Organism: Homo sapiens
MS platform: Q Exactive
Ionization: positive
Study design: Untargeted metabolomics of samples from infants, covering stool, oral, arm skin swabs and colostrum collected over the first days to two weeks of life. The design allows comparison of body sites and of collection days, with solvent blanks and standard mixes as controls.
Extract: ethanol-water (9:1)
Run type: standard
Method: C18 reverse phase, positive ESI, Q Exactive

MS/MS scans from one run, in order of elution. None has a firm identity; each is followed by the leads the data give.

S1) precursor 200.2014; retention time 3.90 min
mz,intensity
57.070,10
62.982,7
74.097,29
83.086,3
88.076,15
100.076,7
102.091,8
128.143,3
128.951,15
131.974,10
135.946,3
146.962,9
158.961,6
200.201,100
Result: C12H26NO+; most likely C12H25NO as [M+H]+. No structure assigned.
Annotated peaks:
m/z 57.070 C4H9+
m/z 74.097 C4H12N+
m/z 83.086 C6H11+
m/z 88.076 C4H10NO+
m/z 100.076 C5H10NO+
m/z 102.091 C5H12NO+ (C7H14 lost)
m/z 128.143 C8H18N+ (C4H8O lost)
m/z 200.201 C12H26NO+ (precursor)

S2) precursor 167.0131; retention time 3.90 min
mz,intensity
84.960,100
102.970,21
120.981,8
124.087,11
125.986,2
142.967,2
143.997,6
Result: Reads as inorganic or metal-containing ion.

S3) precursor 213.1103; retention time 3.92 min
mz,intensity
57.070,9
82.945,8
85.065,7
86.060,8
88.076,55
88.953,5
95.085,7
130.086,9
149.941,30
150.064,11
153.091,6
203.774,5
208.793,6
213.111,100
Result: Small ions: 95.085 C7H11+, 88.076 C4H10NO+, 57.070 C4H9+.

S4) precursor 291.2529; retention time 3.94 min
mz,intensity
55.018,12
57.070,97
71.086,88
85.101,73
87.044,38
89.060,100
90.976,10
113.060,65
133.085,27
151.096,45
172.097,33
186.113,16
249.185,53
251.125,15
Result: C16H35O4+; most likely C16H34O4 as [M+H]+. No structure assigned. This scan alone may not settle the call.
Structure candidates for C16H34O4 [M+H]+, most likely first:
2-[2-(2-decoxyethoxy)ethoxy]ethanol, CCCCCCCCCCOCCOCCOCCO (44%)
2-[2-(2-decan-2-yloxyethoxy)ethoxy]ethanol, CCCCCCCCC(C)OCCOCCOCCO (3%)
other (53%)
Annotated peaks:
m/z 55.018 C3H3O+
m/z 57.070 C4H9+
m/z 71.086 C5H11+
m/z 85.101 C6H13+
m/z 87.044 C4H7O2+
m/z 113.060 C6H9O2+
m/z 151.096 C6H15O4+

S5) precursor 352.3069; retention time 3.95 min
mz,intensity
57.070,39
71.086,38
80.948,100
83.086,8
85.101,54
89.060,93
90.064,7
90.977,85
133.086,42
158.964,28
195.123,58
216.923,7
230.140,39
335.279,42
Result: C18H42NO5+; most likely C18H38O5 as [M+NH4]+. No structure assigned.
Structure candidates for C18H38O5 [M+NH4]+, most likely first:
2-[2-[2-(2-decoxyethoxy)ethoxy]ethoxy]ethanol, CCCCCCCCCCOCCOCCOCCOCCO (12%)
2-[2-[2-[2-(8-methylnonoxy)ethoxy]ethoxy]ethoxy]ethanol, CC(C)CCCCCCCOCCOCCOCCOCCO (8%)
2-[2-[2-[2-(5-methylnonoxy)ethoxy]ethoxy]ethoxy]ethanol, CCCCC(C)CCCCOCCOCCOCCOCCO (6%)
other (74%)
Annotated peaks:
m/z 57.070 C4H9+
m/z 71.086 C5H11+
m/z 83.086 C6H11+
m/z 85.101 C6H13+
m/z 195.123 C8H19O5+
m/z 335.279 C18H39O5+ (NH3 lost)

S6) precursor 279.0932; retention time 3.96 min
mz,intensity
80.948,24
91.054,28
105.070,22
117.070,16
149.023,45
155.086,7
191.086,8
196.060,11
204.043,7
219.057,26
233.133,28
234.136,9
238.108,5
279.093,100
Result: Tentative composition C18H16OP+.

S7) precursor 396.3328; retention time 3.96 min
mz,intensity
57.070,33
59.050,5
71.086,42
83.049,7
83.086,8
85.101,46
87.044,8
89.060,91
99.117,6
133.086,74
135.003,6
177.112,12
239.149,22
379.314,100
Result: The ion is C20H46NO6+. Class: Organooxygen compounds.
Annotated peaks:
m/z 57.070 C4H9+
m/z 59.050 C3H7O+
m/z 71.086 C5H11+
m/z 83.049 C5H7O+
m/z 83.086 C6H11+
m/z 85.101 C6H13+
m/z 87.044 C4H7O2+
m/z 89.060 C4H9O2+
m/z 99.117 C7H15+
m/z 133.086 C6H13O3+
m/z 177.112 C8H17O4+
m/z 239.149 C10H23O6+

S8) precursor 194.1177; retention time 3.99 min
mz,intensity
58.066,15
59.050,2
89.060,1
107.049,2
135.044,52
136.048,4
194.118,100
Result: Tentatively (4-carboxyphenyl)methyl-trimethylazanium, C[N+](C)(C)Cc1ccc(C(=O)O)cc1 or a related isomer (C11H16NO2, [M]+).
Structure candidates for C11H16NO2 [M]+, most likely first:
(4-carboxyphenyl)methyl-trimethylazanium, C[N+](C)(C)Cc1ccc(C(=O)O)cc1 (40%)
(3-carboxyphenyl)methyl-trimethylazanium, C[N+](C)(C)Cc1cccc(C(=O)O)c1 (6%)
other (54%)
Annotated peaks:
m/z 58.066 C3H8N+
m/z 135.044 C8H7O2+ (C3H9N lost)
m/z 194.118 C11H16NO2+ (precursor)

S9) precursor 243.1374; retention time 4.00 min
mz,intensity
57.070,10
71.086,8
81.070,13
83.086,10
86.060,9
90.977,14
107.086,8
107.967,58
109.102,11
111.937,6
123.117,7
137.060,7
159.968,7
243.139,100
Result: Tentative composition C14H20NaO2+. This ion alone may not settle the call.

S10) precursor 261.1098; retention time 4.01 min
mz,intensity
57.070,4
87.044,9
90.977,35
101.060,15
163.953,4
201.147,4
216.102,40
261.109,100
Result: Tentative composition C13H18NaO4+. This scan alone may not settle the call.

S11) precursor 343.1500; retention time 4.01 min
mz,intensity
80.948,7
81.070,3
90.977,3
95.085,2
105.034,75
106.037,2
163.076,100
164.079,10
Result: Candidate ion formulas, none certain: C15H23N2O7+ 0.19.

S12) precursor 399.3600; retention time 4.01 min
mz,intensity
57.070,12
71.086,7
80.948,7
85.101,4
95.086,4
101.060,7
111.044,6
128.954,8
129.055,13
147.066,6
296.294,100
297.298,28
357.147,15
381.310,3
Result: [M+H]+ of C23H46N2O3; probably pendecamaine, CCCCCCCCCCCCCCCC(=O)NCCC[N+](C)(C)CC(=O)[O-] or a near isomer.
Structure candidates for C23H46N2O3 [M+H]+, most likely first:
pendecamaine, CCCCCCCCCCCCCCCC(=O)NCCC[N+](C)(C)CC(=O)[O-] (81%)
other (19%)
Annotated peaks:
m/z 57.070 C4H9+
m/z 71.086 C5H11+
m/z 85.101 C6H13+
m/z 101.060 C5H9O2+
m/z 111.044 C6H7O2+
m/z 129.055 C6H9O3+
m/z 296.294 C19H38NO+

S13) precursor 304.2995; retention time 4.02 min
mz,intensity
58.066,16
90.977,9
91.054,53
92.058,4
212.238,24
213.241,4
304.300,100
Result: Tentatively Benzododecinium, CCCCCCCCCCCC[N+](C)(C)Cc1ccccc1 or a related isomer (C21H38N, [M]+). Class: Benzene and substituted derivatives.
Structure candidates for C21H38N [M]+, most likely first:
Benzododecinium, CCCCCCCCCCCC[N+](C)(C)Cc1ccccc1 (54%)
other (46%)
Annotated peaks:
m/z 58.066 C3H8N+
m/z 91.054 C7H7+
m/z 212.238 C14H30N+ (C7H8 lost)
m/z 304.300 C21H38N+ (precursor)

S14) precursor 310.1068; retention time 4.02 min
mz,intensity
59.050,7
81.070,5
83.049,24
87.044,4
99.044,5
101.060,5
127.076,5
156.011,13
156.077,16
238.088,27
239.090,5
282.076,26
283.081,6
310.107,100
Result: Tentative composition C18H16NO4+.
Structure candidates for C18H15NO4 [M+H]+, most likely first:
ethyl 4-(1,3-dioxo-4H-isoquinolin-2-yl)benzoate, CCOC(=O)c1ccc(N2C(=O)Cc3ccccc3C2=O)cc1 (7%)
ethyl 4-[(2-oxochromen-4-yl)amino]benzoate, CCOC(=O)c1ccc(Nc2cc(=O)oc3ccccc23)cc1 (3%)
other (90%)
Annotated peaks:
m/z 59.050 C3H7O+
m/z 81.070 C6H9+
m/z 83.049 C5H7O+
m/z 87.044 C4H7O2+
m/z 99.044 C5H7O2+
m/z 101.060 C5H9O2+
m/z 238.088 C15H12NO2+ (C3H4O2 lost)
m/z 282.076 C16H12NO4+ (C2H4 lost)
m/z 310.107 C18H16NO4+ (precursor)

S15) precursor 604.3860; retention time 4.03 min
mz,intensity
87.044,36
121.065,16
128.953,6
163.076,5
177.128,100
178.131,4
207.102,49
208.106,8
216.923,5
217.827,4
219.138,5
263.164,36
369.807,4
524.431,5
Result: [M+NH4]+ of C34H50O8, probably Cc1cc(CCC(=O)OCCOCCOCCOC(=O)CCc2cc(C)c(O)c(C(C)(C)C)c2)cc(C(C)(C)C)c1O.
Structure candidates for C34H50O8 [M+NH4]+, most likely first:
Cc1cc(CCC(=O)OCCOCCOCCOC(=O)CCc2cc(C)c(O)c(C(C)(C)C)c2)cc(C(C)(C)C)c1O (84%)
other (16%)
Annotated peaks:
m/z 87.044 C4H7O2+
m/z 121.065 C8H9O+
m/z 163.076 C10H11O2+
m/z 177.128 C12H17O+ (piece *Cc1cc(C)c(O)c(C(C)(C)C)c1)
m/z 207.102 C12H15O3+
m/z 219.138 C14H19O2+ (piece *C(=O)CCc1cc(C)c(O)c(C(C)(C)C)c1)
m/z 263.164 C16H23O3+ (piece *CCOC(=O)CCc1cc(C)c(O)c(C(C)(C)C)c1)

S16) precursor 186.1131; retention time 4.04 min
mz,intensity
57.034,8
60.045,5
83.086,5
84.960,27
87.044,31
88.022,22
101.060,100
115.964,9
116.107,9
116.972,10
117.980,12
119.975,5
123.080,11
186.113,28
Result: Tentative composition C9H16NO3+.
Annotated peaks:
m/z 57.034 C3H5O+
m/z 60.045 C2H6NO+
m/z 83.086 C6H11+
m/z 87.044 C4H7O2+ (C5H9NO lost)
m/z 101.060 C5H9O2+ (C4H7NO lost)
m/z 116.107 C6H14NO+ (C3H2O2 lost)
m/z 123.080 C8H11O+ (CH5NO2 lost)
m/z 186.113 C9H16NO3+ (precursor)

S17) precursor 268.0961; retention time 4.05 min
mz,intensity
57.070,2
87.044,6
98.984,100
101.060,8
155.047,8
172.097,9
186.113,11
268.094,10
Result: Tentative composition C16H14NO3+. This scan alone may not settle the call. Much of the strong signal is not assigned to this ion.

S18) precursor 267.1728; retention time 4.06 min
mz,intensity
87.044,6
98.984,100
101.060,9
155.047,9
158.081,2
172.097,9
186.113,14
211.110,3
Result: Tentatively Tributyl phosphate, CCCCOP(=O)(OCCCC)OCCCC (C12H27O4P, [M+H]+).
Structure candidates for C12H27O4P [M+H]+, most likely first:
Tributyl phosphate, CCCCOP(=O)(OCCCC)OCCCC (65%)
Triisobutyl phosphate, CC(C)COP(=O)(OCC(C)C)OCC(C)C (4%)
other (31%)
Annotated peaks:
m/z 98.984 H4O4P+
m/z 155.047 C4H12O4P+

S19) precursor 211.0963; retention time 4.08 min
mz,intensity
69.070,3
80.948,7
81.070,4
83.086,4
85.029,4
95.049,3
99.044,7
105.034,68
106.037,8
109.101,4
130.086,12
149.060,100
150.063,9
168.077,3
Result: Tentatively 2-(2-Hydroxyethoxy)ethyl benzoate, O=C(OCCOCCO)c1ccccc1 or a related isomer (C11H14O4, [M+H]+). Class: Benzene and substituted derivatives.
Structure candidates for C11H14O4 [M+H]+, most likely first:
2-(2-Hydroxyethoxy)ethyl benzoate, O=C(OCCOCCO)c1ccccc1 (43%)
other (57%)
Annotated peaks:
m/z 81.070 C6H9+
m/z 83.086 C6H11+
m/z 99.044 C5H7O2+
m/z 105.034 C7H5O+
m/z 149.060 C9H9O2+ (C2H6O2 lost)

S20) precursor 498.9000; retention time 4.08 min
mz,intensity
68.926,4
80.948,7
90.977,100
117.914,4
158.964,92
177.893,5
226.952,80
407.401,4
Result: Reads as salt cluster ion (C7H3O10F6Na6+).

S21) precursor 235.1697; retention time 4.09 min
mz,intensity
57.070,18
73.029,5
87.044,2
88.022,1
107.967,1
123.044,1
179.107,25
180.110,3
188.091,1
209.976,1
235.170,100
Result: [M+H]+ of C15H22O2, probably 3,5-Ditert-butyl-4-hydroxybenzaldehyde, CC(C)(C)c1cc(C=O)cc(C(C)(C)C)c1O.
Structure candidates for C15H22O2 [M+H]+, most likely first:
3,5-Ditert-butyl-4-hydroxybenzaldehyde, CC(C)(C)c1cc(C=O)cc(C(C)(C)C)c1O (86%)
3,5-Di-tert-butylsalicylaldehyde, CC(C)(C)c1cc(C=O)c(O)c(C(C)(C)C)c1 (6%)
other (8%)
Annotated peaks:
m/z 57.070 C4H9+ (piece *C(C)(C)C)
m/z 73.029 C3H5O2+
m/z 87.044 C4H7O2+
m/z 179.107 C11H15O2+ (piece *c1cc(C=O)cc(C(C)(C)C)c1O)
m/z 235.170 C15H23O2+ (precursor)

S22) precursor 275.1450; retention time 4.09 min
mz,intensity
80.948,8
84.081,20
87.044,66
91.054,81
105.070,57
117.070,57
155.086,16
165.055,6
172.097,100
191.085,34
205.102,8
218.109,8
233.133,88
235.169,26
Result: Mass differences fit C2H2O to 233.133. Small ions: 155.086 C12H11+, 117.070 C9H9+, 105.070 C8H9+, 91.054 C7H7+.

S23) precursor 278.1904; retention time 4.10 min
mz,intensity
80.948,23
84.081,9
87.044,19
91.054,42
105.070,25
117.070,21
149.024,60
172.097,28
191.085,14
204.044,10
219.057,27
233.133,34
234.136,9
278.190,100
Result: The ion is C20H24N+.

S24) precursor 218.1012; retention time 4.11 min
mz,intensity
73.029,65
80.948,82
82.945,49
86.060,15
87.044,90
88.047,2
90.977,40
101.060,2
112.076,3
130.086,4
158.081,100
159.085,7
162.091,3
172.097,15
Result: Tentative composition C9H16NO5+. This scan alone may not settle the call.
Annotated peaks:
m/z 73.029 C3H5O2+
m/z 86.060 C4H8NO+
m/z 87.044 C4H7O2+
m/z 158.081 C7H12NO3+ (C2H4O2 lost)
m/z 172.097 C8H14NO3+ (CH2O2 lost)

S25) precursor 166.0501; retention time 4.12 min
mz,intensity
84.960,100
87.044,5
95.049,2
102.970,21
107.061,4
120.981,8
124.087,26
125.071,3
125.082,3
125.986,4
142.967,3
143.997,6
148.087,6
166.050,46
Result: Tentative composition C8H8NO3+. This spectrum alone may not be enough to confirm it. Much of the strong signal is not assigned to this ion.

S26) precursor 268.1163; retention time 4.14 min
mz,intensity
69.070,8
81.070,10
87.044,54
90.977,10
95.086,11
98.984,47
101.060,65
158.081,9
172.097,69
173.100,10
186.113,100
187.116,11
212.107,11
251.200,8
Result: Small ions: 95.086 C7H11+, 87.044 C4H7O2+, 81.070 C6H9+, 69.070 C5H9+.

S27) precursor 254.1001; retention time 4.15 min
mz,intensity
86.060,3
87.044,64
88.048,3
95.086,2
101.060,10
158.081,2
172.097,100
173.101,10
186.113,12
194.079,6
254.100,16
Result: Tentatively 2-[acetyl(2-acetyloxyethyl)amino]ethyl acetate, CC(=O)OCCN(CCOC(C)=O)C(C)=O (C10H17NO5, [M+Na]+).
Structure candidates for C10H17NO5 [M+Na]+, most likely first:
2-[acetyl(2-acetyloxyethyl)amino]ethyl acetate, CC(=O)OCCN(CCOC(C)=O)C(C)=O (65%)
other (35%)
Annotated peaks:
m/z 87.044 C4H7O2+
m/z 101.060 C5H9O2+
m/z 172.097 C8H14NO3+ (C2H3NaO2 lost)
m/z 186.113 C9H16NO3+ (CHNaO2 lost)
m/z 194.079 C8H13NNaO3+ (C2H4O2 lost)
m/z 254.100 C10H17NNaO5+ (precursor)

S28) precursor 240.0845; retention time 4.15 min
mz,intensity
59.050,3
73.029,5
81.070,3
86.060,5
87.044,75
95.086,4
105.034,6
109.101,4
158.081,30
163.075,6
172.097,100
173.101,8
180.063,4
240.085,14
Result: C9H15NNaO5+; most likely C9H15NO5 as [M+Na]+. No structure assigned. This ion alone may not settle the call.
Annotated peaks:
m/z 73.029 C3H5O2+
m/z 86.060 C4H8NO+
m/z 87.044 C4H7O2+
m/z 95.086 C7H11+
m/z 105.034 C7H5O+
m/z 158.081 C7H12NO3+ (C2H3NaO2 lost)
m/z 172.097 C8H14NO3+ (CHNaO2 lost)
m/z 240.085 C9H15NNaO5+ (precursor)

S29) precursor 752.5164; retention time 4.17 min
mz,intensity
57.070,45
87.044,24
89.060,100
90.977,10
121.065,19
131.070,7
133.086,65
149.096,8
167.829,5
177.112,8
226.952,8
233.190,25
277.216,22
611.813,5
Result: [M+NH4]+ of C38H70O13, probably CC(C)(C)CC(C)(C)c1ccc(OCCOCCOCCOCCOCCOCCOCCOCCOCCOCCOCCOCCO)cc1.
Structure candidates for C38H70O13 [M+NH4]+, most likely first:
CC(C)(C)CC(C)(C)c1ccc(OCCOCCOCCOCCOCCOCCOCCOCCOCCOCCOCCOCCO)cc1 (74%)
CCCCCCCCc1ccc(OCCOCCOCCOCCOCCOCCOCCOCCOCCOCCOCCOCCO)cc1 (4%)
other (22%)
Annotated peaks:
m/z 57.070 C4H9+ (piece *C(C)(C)C)
m/z 87.044 C4H7O2+
m/z 89.060 C4H9O2+ (piece *CCOCCO)
m/z 121.065 C8H9O+
m/z 131.070 C6H11O3+
m/z 133.086 C6H13O3+ (piece *CCOCCOCCO)
m/z 149.096 C10H13O+
m/z 177.112 C8H17O4+ (piece *CCOCCOCCOCCO)
m/z 233.190 C16H25O+ (piece *CCOc1ccc(C(C)(C)CC(C)(C)C)cc1)
m/z 277.216 C18H29O2+ (piece *CCOCCOc1ccc(C(C)(C)CC(C)(C)C)cc1)
